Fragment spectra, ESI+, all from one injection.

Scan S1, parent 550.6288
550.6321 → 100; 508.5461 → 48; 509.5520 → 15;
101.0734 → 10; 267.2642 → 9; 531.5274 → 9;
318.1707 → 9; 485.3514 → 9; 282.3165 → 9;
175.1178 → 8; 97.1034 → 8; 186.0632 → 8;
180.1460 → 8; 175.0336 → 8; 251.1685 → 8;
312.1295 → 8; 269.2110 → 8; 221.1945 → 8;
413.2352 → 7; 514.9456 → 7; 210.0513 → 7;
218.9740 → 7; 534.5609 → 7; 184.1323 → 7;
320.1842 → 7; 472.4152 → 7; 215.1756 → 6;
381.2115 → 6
Ion formula probably C38H80N+. RT 11.9 min.

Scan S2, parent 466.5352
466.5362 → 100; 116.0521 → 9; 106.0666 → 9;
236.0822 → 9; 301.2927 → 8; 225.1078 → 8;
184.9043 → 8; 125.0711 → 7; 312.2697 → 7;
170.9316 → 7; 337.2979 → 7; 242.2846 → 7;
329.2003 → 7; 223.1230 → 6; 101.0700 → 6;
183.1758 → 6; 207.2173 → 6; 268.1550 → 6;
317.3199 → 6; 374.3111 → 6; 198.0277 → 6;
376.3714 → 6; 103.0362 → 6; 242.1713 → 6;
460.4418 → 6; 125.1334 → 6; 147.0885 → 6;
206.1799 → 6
Ion formula probably C32H68N+. RT 11.6 min.

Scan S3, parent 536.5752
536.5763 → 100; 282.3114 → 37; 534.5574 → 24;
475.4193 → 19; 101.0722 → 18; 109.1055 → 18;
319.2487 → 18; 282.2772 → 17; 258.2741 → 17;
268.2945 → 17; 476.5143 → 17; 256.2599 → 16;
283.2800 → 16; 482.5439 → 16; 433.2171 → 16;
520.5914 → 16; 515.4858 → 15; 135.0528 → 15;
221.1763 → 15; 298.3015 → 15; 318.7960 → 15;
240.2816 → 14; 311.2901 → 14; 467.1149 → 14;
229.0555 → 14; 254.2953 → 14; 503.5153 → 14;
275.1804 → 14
Ion formula probably C36H74NO+. This scan alone may not settle the call. Some main peaks are unassigned, so the spectrum may be mixed. RT 12.6 min.

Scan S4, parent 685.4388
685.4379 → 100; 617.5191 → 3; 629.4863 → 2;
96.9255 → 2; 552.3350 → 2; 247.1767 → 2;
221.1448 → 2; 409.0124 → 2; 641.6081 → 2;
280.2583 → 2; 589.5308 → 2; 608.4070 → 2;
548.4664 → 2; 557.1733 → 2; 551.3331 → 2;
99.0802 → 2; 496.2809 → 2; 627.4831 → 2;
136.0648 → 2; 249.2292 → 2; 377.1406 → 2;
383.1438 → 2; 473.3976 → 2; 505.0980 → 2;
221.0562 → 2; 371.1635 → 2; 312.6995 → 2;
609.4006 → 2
The ion is C42H63NaO4P+. Another ion of the same compound would help confirm this. RT 11.8 min.

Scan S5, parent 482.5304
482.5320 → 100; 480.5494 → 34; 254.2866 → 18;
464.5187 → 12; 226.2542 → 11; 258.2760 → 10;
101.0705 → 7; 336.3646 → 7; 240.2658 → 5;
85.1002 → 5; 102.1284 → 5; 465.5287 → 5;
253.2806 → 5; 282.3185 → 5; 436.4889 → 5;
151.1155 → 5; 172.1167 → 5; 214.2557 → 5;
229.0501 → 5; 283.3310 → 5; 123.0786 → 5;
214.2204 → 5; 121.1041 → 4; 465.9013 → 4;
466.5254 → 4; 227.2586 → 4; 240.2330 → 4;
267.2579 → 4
Ion formula probably C32H68NO+. This scan alone may not settle the call. RT 11.5 min.

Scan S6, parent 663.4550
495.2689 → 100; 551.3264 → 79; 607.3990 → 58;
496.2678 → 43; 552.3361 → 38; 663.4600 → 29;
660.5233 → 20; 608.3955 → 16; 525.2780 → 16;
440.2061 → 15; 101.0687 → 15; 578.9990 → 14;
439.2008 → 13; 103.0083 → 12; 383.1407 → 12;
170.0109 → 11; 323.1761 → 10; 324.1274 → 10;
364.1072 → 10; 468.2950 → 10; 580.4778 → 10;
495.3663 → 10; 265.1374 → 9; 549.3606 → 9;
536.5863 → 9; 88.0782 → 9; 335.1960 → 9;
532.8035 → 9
C42H64O4P+; most likely C42H63O4P as [M+H]+. No structure assigned. This scan alone may not settle the call. Confidence 0.77. RT 11.8 min.
Fragment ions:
  663.4600 C42H64O4P+ precursor
  608.3955 C38H57O4P+•
  552.3361 C34H49O4P+•
  551.3264 C34H48O4P+
  495.2689 C30H40O4P+
  439.2008 C26H32O4P+
  383.1407 C22H24O4P+
  323.1761 C18H28O3P+
Chance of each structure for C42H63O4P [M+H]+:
  Tris(2,4-di-tert-butylphenyl)phosphate, CC(C)(C)c1ccc(OP(=O)(Oc2ccc(C(C)(C)C)cc2C(C)(C)C)Oc2ccc(C(C)(C)C)cc2C(C)(C)C)c(C(C)(C)C)c1 (0.38)
  tris(2,6-ditert-butylphenyl) phosphate, CC(C)(C)c1cccc(C(C)(C)C)c1OP(=O)(Oc1c(C(C)(C)C)cccc1C(C)(C)C)Oc1c(C(C)(C)C)cccc1C(C)(C)C (0.08)
  something else (0.54)

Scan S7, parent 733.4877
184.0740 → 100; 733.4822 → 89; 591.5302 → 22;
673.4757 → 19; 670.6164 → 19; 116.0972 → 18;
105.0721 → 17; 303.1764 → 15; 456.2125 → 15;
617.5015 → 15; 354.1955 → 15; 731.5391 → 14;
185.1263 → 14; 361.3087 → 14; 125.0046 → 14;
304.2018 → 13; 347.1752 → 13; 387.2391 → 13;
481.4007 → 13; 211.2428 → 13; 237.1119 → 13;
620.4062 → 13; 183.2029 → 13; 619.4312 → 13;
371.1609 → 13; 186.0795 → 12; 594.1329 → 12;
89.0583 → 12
Small ions: 89.0583 C4H9O2+. RT 11.4 min.

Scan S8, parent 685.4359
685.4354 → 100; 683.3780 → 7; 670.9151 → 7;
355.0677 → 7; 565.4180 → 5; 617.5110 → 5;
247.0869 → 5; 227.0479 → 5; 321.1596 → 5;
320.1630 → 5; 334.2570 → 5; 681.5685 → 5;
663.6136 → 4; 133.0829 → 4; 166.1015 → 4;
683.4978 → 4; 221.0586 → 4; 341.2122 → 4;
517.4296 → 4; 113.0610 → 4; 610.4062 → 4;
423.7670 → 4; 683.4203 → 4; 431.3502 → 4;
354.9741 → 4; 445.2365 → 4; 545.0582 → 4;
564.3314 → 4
Ion formula probably C42H63NaO4P+. Another ion of the same compound would help confirm this. RT 11.7 min.

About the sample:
Source: Pseudomonas aeruginosa
Acquired on: maXis
Treatment: no bicarbonate (control)
Strain: PAO1
Project: Bicarbonate and Pseudomonas 3D
Tags: 3D Microbial culture
Accession: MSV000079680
